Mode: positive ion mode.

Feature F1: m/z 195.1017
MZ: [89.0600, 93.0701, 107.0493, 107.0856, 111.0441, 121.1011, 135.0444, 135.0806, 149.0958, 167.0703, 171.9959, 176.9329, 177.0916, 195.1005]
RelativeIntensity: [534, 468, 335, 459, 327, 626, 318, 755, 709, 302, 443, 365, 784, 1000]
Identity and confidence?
Likely formula C11H14O3 ([M+H]+, ion C11H15O3+). Elutes at 0.4 min.
Fragment ions: 93.0701: C7H9+ (loss of C4H6O3) | 107.0493: C7H7O+ (loss of C4H8O2) | 107.0856: C8H11+ (loss of C3H4O3) | 111.0441: C6H7O2+ (loss of C5H8O) | 121.1011: C9H13+ (loss of C2H2O3) | 135.0444: C8H7O2+ (loss of C3H8O) | 135.0806: C9H11O+ (loss of C2H4O2) | 149.0958: C10H13O+ (loss of CH2O2) | 167.0703: C9H11O3+ (loss of C2H4) | 177.0916: C11H13O2+ (loss of H2O) | 195.1005: precursor

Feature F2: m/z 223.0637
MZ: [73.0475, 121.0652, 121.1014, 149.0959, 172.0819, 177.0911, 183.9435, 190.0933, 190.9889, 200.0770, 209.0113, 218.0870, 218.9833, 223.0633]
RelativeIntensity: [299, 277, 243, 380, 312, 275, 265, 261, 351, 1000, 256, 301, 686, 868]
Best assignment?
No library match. No confident formula. By mass alone: 121.0652 C8H9O+. Elutes at 0.5 min.

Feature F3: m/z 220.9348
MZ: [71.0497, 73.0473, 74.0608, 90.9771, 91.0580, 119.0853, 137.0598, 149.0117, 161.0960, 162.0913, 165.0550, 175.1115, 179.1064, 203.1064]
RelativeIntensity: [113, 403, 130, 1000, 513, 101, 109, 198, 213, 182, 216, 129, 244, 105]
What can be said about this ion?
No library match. No confident formula. Elutes at 0.6 min.

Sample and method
Source given for the study: environmental samples
Acquired on: Q Exactive HF
Preparation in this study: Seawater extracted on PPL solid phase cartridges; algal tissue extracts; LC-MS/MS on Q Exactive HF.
Run details: setting: kelp forest site 2; water position: Mid_water; extract: PPL solid phase extraction; material: seawater dissolved organic matter
Study: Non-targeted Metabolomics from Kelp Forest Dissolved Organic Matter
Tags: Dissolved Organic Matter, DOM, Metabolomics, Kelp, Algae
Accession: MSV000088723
